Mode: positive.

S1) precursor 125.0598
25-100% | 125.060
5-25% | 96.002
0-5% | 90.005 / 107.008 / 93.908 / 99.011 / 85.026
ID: Ion formula probably C7H9O2+. Retention 2.0 min.

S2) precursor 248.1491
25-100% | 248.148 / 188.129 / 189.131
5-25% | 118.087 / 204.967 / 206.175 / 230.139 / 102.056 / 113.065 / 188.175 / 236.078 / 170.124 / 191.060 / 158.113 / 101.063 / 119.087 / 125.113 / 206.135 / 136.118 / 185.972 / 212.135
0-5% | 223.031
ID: Ion formula probably C11H22NO5+. Retention 2.5 min.

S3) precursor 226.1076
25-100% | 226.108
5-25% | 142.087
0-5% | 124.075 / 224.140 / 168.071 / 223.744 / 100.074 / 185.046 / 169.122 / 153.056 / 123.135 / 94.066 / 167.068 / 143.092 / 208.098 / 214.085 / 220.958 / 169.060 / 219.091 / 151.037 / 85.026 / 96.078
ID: Ion formula probably C11H16NO4+. Retention 2.6 min.

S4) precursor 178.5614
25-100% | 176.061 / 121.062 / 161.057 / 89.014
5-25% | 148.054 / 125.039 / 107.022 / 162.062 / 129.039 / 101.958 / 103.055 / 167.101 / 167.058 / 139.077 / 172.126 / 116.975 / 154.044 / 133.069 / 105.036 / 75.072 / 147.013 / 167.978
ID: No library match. No formula scored well. Retention 2.9 min.

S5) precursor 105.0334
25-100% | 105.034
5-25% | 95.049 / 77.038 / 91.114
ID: Ion formula probably C7H5O+. Retention 3.0 min.

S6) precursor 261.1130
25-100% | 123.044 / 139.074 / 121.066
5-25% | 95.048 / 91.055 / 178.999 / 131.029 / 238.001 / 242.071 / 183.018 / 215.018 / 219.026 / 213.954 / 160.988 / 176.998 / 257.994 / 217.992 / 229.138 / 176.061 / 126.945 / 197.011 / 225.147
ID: C15H17O4+; most likely C15H16O4 as [M+H]+. No structure assigned. Retention 3.0 min.
Assigned peaks: 139.074 C8H11O2+ (C7H6O2 lost); 123.044 C7H7O2+ (C8H10O2 lost); 121.066 C8H9O+ (C7H8O3 lost); 95.048 C6H7O+ (C9H10O3 lost); 91.055 C7H7+ (C8H10O4 lost)

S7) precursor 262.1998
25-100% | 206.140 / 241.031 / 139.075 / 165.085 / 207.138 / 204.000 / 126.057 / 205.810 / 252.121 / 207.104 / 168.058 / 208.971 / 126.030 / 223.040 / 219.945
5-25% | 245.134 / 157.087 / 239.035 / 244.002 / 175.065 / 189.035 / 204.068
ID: Ion formula probably C13H28NO4+. This ion alone may not settle the call. Some main peaks are unassigned, so the spectrum may be mixed. Retention 3.1 min.

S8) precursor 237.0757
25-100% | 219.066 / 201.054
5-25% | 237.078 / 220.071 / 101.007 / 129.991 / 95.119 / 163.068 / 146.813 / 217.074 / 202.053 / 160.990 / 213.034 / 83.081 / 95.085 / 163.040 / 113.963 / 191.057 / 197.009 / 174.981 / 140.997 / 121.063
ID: C12H13O5+; most likely C12H12O5 as [M+H]+. No structure assigned. Retention 3.2 min.

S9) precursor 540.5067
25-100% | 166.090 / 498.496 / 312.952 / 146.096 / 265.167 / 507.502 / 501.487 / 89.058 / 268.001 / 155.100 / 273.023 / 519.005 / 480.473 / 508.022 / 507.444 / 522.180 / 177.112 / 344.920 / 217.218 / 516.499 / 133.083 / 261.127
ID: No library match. No formula scored well. Precursor loses C2H2O to 498.496. By mass alone: 146.096 C10H12N+. Retention 3.9 min.

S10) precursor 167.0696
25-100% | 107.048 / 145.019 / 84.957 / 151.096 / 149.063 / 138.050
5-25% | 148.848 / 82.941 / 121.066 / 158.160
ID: C9H11O3+; most likely C9H10O3 as [M+H]+. No structure assigned. Some main peaks are unassigned, so the spectrum may be mixed. Retention 4.5 min.

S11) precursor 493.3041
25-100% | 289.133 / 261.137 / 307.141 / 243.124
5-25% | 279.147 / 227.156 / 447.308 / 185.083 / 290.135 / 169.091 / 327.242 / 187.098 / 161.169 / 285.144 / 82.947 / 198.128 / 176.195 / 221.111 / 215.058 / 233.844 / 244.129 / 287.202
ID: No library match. Candidate ion formulas, none certain: C23H46N2O7P+ (81% of fragment height). Retention 4.6 min.

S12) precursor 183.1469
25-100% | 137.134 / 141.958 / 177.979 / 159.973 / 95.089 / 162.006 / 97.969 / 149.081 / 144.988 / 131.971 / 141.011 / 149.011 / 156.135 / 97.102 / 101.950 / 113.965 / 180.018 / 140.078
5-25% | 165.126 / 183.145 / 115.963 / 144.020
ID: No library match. No formula scored well. Precursor loses HCN to 156.135. Retention 4.8 min.

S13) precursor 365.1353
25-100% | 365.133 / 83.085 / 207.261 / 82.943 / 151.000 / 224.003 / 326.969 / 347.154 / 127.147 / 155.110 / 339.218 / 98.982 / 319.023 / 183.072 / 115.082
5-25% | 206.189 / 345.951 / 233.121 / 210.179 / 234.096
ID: The ion at 183.072 would be the monomer if this is a proton-bound dimer. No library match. No formula scored well. By mass alone: 127.147 C9H19+, 83.085 C6H11+. Retention 5.1 min.

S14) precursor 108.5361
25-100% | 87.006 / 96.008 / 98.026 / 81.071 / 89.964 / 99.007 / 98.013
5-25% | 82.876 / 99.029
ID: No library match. No formula scored well. Retention 5.1 min.

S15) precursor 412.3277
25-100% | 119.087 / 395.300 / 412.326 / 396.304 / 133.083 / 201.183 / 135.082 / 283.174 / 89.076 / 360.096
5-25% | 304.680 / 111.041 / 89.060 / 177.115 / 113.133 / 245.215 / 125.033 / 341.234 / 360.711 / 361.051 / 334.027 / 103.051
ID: Ion formula probably C20H46NO7+. Some main peaks are unassigned, so the spectrum may be mixed. Retention 5.4 min.

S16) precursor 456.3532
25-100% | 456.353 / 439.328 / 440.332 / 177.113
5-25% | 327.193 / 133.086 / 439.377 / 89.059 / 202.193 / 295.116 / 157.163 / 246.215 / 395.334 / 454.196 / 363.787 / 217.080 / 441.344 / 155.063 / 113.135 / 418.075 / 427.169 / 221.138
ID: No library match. No formula scored well. Precursor loses NH3 to 439.328. By mass alone: 89.059 C4H9O2+. Possible markers: 89.059 (polyethylene glycol unit). Retention 5.4 min.

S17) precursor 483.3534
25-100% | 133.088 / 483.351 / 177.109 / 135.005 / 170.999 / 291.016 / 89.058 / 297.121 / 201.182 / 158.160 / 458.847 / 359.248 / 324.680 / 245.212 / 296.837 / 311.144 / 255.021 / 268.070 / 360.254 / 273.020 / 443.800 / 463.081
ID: Ion formula probably C24H51O9+. The call may need more than this one scan. Some main peaks are unassigned, so the spectrum may be mixed. Retention 5.4 min.

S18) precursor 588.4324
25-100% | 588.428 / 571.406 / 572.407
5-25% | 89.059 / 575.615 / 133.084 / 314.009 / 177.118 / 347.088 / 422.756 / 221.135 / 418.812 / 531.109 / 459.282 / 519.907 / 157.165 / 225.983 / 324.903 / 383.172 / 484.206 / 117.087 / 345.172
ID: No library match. No formula scored well. Precursor loses NH3 to 571.406. By mass alone: 89.059 C4H9O2+. Possible markers: 89.059 (polyethylene glycol unit). Retention 5.4 min.

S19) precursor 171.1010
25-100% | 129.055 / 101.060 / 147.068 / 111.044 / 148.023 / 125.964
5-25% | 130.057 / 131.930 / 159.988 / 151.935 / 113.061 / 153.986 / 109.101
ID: Ion formula C9H15O3+; adduct and structure open. This scan alone may not settle the call. Retention 5.5 min.
Structure candidates for C9H16O4 [M+H-H2O]+, most likely first: 6-oxo-6-propoxyhexanoic acid, CCCOC(=O)CCCCC(=O)O, p=0.10; 6-oxo-6-propan-2-yloxyhexanoic acid, CC(C)OC(=O)CCCCC(=O)O, p=0.04; none of these, p=0.86
Assigned peaks: 129.055 C6H9O3+ (C3H6 lost); 111.044 C6H7O2+ (C3H8O lost); 109.101 C8H13+ (CH2O3 lost); 101.060 C5H9O2+ (C4H6O lost)

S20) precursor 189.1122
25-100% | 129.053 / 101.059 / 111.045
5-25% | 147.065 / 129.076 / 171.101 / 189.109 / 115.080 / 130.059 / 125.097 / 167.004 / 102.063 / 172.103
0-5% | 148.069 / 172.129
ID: Ion formula C9H17O4+; adduct and structure open. This ion alone may not settle the call. Some main peaks are unassigned, so the spectrum may be mixed. Retention 5.5 min.

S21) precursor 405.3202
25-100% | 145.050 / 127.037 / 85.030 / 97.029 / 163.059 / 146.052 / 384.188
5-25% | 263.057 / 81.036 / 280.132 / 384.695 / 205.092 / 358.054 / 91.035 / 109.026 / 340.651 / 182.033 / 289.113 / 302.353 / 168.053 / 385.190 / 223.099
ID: Ion formula probably C22H45O6+. Some main peaks are unassigned, so the spectrum may be mixed. Retention 6.0 min.

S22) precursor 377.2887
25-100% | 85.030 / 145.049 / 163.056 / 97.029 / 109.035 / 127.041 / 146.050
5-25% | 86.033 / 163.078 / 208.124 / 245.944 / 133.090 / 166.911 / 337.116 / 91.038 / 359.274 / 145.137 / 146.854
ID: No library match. No formula scored well. By mass alone: 97.029 C5H5O2+, 91.038 C3H7O3+. Retention 6.1 min.

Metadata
Source given for the study: Homo sapiens
Acquired on: maXis
Preparation in this study: Products extracted in 50:50 ethanol/water, dried, resuspended with internal standards (fluconazole, amitriptyline); UPLC C18 column, maXis Q-TOF, positive ESI, data-dependent MS/MS, m/z 80-2000.
Material: personal beauty product
Method: UPLC-Q-TOF maXis positive mode
Dataset: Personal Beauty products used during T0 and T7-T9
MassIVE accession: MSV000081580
